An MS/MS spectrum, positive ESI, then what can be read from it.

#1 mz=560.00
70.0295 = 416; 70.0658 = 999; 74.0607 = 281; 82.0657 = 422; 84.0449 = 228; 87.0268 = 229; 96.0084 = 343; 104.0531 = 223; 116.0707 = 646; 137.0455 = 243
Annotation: Likely inorganic or metal-containing ion. This scan alone may not settle the call. It comes off at 2.2 min.

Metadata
Mass spectrometer: Q Exactive
Material: sewage sludge
Study: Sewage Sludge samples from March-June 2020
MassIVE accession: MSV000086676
